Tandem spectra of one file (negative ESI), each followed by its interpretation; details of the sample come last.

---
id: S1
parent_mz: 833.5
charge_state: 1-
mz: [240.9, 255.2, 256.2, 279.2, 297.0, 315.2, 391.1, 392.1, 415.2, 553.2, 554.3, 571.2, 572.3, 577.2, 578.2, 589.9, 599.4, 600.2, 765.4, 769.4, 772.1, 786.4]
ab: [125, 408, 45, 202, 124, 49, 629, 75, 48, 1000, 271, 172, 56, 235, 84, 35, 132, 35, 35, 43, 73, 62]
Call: Ion formula probably C43H78O13P-. This spectrum alone may not be enough to confirm it. RT 72.5 min. Energy setting: 35.

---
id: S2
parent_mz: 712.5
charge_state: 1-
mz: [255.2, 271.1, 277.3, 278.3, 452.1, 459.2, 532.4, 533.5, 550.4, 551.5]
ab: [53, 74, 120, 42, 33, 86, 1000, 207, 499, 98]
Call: A weak lead: HexCer 34:2;O3, C40H75NO9, [M-H]-. This spectrum alone may not be enough to confirm it. Estimated probability 0.55. RT 71.3 min. Energy setting: 35.

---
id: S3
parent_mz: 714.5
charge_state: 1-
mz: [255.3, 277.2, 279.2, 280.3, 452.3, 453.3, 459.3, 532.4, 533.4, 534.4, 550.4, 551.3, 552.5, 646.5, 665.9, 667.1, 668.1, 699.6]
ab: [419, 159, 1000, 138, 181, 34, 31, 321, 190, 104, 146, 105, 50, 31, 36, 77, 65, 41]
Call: Ion formula probably C39H73NO8P-. This spectrum alone may not be enough to confirm it. Estimated probability 0.53. RT 72.5 min. Energy setting: 35.

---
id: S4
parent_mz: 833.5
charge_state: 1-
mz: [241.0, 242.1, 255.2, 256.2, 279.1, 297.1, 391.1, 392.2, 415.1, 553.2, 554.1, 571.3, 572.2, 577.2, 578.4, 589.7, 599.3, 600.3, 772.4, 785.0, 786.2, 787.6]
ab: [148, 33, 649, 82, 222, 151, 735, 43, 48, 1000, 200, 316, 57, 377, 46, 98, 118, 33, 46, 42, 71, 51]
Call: Ion formula probably C43H78O13P-. This spectrum alone may not be enough to confirm it. Estimated probability 0.63. RT 71.7 min. Energy setting: 35.

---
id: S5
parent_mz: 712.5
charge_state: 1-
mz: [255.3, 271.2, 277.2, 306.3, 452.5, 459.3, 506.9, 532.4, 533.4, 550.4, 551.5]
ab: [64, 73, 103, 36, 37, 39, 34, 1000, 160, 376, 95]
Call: A weak lead: HexCer 34:2;O3, C40H75NO9, [M-H]-. This spectrum alone may not be enough to confirm it. Estimated probability 0.57. RT 71.8 min. Energy setting: 35.

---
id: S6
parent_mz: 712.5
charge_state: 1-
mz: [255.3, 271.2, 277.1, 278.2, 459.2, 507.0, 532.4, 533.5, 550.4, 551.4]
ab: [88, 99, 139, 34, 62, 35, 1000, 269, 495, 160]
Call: A weak lead: HexCer 34:2;O3, C40H75NO9, [M-H]-. This spectrum alone may not be enough to confirm it. Estimated probability 0.52. RT 71.7 min. Energy setting: 35.

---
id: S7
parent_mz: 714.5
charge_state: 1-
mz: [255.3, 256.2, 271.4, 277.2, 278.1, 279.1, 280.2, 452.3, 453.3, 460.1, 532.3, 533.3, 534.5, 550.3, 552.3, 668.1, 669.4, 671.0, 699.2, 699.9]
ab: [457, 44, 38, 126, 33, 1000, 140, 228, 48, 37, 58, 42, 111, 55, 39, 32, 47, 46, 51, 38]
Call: Ion formula probably C39H73NO8P-. This spectrum alone may not be enough to confirm it. Estimated probability 0.51. RT 73.0 min. Energy setting: 35.

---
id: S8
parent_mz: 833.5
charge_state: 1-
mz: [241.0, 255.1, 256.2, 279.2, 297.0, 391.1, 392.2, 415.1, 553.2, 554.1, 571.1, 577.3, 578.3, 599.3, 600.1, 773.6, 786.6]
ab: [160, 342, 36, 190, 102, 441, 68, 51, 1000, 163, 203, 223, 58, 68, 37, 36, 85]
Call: Ion formula probably C43H78O13P-. This spectrum alone may not be enough to confirm it. Estimated probability 0.67. RT 72.1 min. Energy setting: 35.
